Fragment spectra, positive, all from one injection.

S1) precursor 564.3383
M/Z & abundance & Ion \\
353.196 & 100 &  \\
269.138 & 4 & C14H21O5+ \\
251.128 & 14 & C14H19O4+ \\
239.149 & 51 & C10H23O6+ \\
225.112 & 18 & C12H17O4+ \\
209.154 & 5 & C13H21O2+ \\
207.102 & 22 & C12H15O3+ \\
179.106 & 9 & C11H15O2+ \\
177.112 & 5 & C8H17O4+ \\
151.097 & 5 & C6H15O4+ \\
133.086 & 46 &  \\
129.091 & 6 & C7H13O2+ \\
89.060 & 47 & C4H9O2+ \\
87.044 & 4 & C4H7O2+ \\
Assignment: Tentative composition C27H50NO11+. Confidence 0.57. Observed at 8.1 min.

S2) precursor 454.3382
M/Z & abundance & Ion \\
243.196 & 100 & C14H27O3+ \\
243.159 & 62 & C13H23O4+ \\
239.149 & 9 & C10H23O6+ \\
225.185 & 6 & C14H25O2+ \\
181.159 & 9 & C12H21O+ \\
163.148 & 12 & C12H19+ \\
133.086 & 7 &  \\
121.101 & 6 & C9H13+ \\
107.086 & 4 & C8H11+ \\
97.101 & 5 & C7H13+ \\
95.086 & 5 & C7H11+ \\
91.891 & 5 &  \\
89.060 & 13 & C4H9O2+ \\
87.044 & 12 & C4H7O2+ \\
83.086 & 5 & C6H11+ \\
81.070 & 6 & C6H9+ \\
Assignment: Tentative composition C22H48NO8+. The call may need more than this one scan. Confidence 0.66. Observed at 8.4 min.

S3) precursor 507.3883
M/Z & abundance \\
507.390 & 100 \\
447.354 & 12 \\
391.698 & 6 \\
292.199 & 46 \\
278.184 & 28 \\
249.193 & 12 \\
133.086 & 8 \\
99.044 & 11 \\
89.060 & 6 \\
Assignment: Fragments with one fitting formula: 99.044 C5H7O2+, 89.060 C4H9O2+. Observed at 8.4 min.

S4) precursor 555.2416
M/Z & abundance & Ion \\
555.241 & 100 & precursor \\
409.183 & 18 & C19H30NaO8+ \\
369.152 & 38 & C16H26NaO8+ \\
187.097 & 5 & C9H15O4+ \\
135.080 & 3 & C9H11O+ \\
133.086 & 4 &  \\
129.055 & 2 & C6H9O3+ \\
111.044 & 5 & C6H7O2+ \\
101.060 & 2 & C5H9O2+ \\
99.044 & 3 & C5H7O2+ \\
89.060 & 6 & C4H9O2+ \\
Assignment: C25H40NaO12+; most likely C25H40O12 as [M+Na]+. No structure assigned. A better scan would help confirm this. Confidence 0.90. Observed at 8.4 min.

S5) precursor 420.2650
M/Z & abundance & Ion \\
420.265 & 80 & precursor \\
270.160 & 47 & C16H20N3O+ \\
227.212 & 4 & C13H27N2O+ \\
210.185 & 9 & C13H24NO+ \\
151.112 & 14 & C10H15O+ \\
133.101 & 6 &  \\
120.056 & 86 & C6H6N3+ \\
109.101 & 12 & C8H13+ \\
109.065 & 4 & C7H9O+ \\
107.086 & 100 & C8H11+ \\
105.070 & 5 & C8H9+ \\
93.070 & 7 & C7H9+ \\
91.054 & 6 & C7H7+ \\
Assignment: Tentative composition C26H34N3O2+. Confidence 0.54. Observed at 8.6 min.

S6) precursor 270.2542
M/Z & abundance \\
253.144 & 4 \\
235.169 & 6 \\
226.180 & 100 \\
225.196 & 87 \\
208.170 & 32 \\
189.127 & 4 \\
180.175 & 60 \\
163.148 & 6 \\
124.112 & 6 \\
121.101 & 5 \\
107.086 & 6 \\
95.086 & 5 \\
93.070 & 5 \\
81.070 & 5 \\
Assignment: Precursor loses C2H7N to 225.196. Fragments with one fitting formula: 124.112 C8H14N+. Observed at 8.1 min.

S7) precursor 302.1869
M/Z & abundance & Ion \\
302.185 & 37 & precursor \\
203.180 & 5 & C15H23+ \\
167.107 & 11 & C10H15O2+ \\
151.112 & 62 & C10H15O+ \\
133.101 & 5 &  \\
123.117 & 5 & C9H15+ \\
120.056 & 64 & C6H6N3+ \\
109.101 & 20 & C8H13+ \\
107.086 & 100 & C8H11+ \\
95.086 & 4 & C7H11+ \\
93.070 & 8 & C7H9+ \\
88.076 & 8 & C4H10NO+ \\
80.948 & 4 &  \\
Assignment: Tentative composition C17H24N3O2+. Confidence 0.64. Observed at 8.7 min.
Possible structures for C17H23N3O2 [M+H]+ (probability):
- CC12CCC(C(=O)N(CCC#N)CCC#N)(CC1=O)C2(C)C: 0.46
- none of these: 0.54

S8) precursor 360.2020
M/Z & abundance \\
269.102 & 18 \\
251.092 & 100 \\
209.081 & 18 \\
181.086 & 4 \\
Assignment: Ion formula C17H30NO7+; adduct and structure open. A better scan would help confirm this. Some main peaks are unassigned, so the spectrum may be mixed. Observed at 8.3 min.

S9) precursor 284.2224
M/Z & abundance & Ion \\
284.221 & 11 & precursor \\
267.195 & 10 & C16H27O3+ \\
267.160 & 61 &  \\
249.185 & 25 & C16H25O2+ \\
249.149 & 77 &  \\
231.138 & 21 &  \\
221.189 & 10 &  \\
221.154 & 34 & C14H21O2+ \\
211.097 & 12 &  \\
203.179 & 12 & C15H23+ \\
203.143 & 100 & C14H19O+ \\
193.086 & 11 &  \\
175.148 & 20 & C13H19+ \\
165.091 & 32 &  \\
147.117 & 9 & C11H15+ \\
133.101 & 10 &  \\
121.101 & 20 & C9H13+ \\
119.086 & 8 & C9H11+ \\
109.101 & 8 & C8H13+ \\
107.086 & 16 & C8H11+ \\
95.086 & 11 & C7H11+ \\
81.070 & 9 & C6H9+ \\
Assignment: C16H30NO3+; most likely C16H26O3 as [M+NH4]+. No structure assigned. Confidence 0.86. Observed at 8.6 min.

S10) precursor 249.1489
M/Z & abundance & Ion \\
249.148 & 100 & precursor \\
231.138 & 45 & C15H19O2+ \\
207.102 & 13 & C12H15O3+ \\
203.143 & 54 & C14H19O+ \\
193.086 & 25 & C11H13O3+ \\
189.092 & 16 & C12H13O2+ \\
185.132 & 17 & C14H17+ \\
173.154 & 13 &  \\
171.117 & 13 & C13H15+ \\
165.091 & 14 & C10H13O2+ \\
161.096 & 14 & C11H13O+ \\
157.101 & 14 & C12H13+ \\
149.060 & 25 & C9H9O2+ \\
147.080 & 21 & C10H11O+ \\
145.101 & 10 & C11H13+ \\
133.101 & 18 &  \\
120.965 & 9 &  \\
119.086 & 18 & C9H11+ \\
115.112 & 22 & C7H15O+ \\
111.044 & 11 & C6H7O2+ \\
107.086 & 15 & C8H11+ \\
83.049 & 12 & C5H7O+ \\
Assignment: Ion formula C15H21O3+; adduct and structure open. A better scan would help confirm this. Confidence 0.97. Observed at 8.0 min.

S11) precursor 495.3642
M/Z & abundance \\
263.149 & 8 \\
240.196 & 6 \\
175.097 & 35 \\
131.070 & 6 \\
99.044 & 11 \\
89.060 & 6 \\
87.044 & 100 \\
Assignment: Ranked ion formulas (unconfirmed): C24H51N2O8+ 0.58. The first would be C24H47NO8 as [M+NH4]+. If C24H51N2O8+: assigned ions: 263.149 C12H23O6+, 240.196 C14H26NO2+, 175.097 C8H15O4+, 131.070 C6H11O3+, 99.044 C5H7O2+, 89.060 C4H9O2+, 87.044 C4H7O2+. Observed at 8.2 min.

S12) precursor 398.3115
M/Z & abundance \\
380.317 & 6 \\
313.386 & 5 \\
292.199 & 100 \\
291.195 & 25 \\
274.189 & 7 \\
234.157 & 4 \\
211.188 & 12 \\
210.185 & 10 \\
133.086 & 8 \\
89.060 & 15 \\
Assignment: Fragments with one fitting formula: 89.060 C4H9O2+. Observed at 8.8 min.

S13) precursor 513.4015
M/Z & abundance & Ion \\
453.371 & 17 &  \\
435.360 & 4 &  \\
270.218 & 8 & C14H28N3O2+ \\
227.212 & 50 & C13H27N2O+ \\
226.180 & 4 & C13H24NO2+ \\
210.185 & 100 & C13H24NO+ \\
Assignment: Tentative composition C27H53N4O5+. Confidence 0.69. Observed at 8.7 min.

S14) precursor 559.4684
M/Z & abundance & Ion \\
527.442 & 12 & C30H59N2O5+ \\
318.264 & 12 & C17H36NO4+ \\
300.254 & 100 & C17H34NO3+ \\
242.212 & 66 & C14H28NO2+ \\
210.185 & 14 & C13H24NO+ \\
175.148 & 4 & C13H19+ \\
95.086 & 5 & C7H11+ \\
88.076 & 12 & C4H10NO+ \\
Assignment: Tentative composition C31H63N2O6+. Confidence 0.72. Observed at 8.4 min.

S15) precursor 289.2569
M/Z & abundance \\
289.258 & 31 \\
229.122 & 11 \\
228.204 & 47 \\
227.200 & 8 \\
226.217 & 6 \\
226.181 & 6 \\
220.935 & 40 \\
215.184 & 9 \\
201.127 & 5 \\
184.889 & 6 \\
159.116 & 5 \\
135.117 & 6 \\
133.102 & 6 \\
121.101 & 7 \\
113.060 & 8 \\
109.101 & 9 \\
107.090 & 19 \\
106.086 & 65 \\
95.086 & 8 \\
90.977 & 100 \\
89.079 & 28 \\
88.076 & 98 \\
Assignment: Fragments with one fitting formula: 88.076 C4H10NO+. Observed at 8.6 min.

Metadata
Source given for the study: Ocean Environmental Samples
Instrument: Q Exactive
This injection: method: Q Exactive
Dataset: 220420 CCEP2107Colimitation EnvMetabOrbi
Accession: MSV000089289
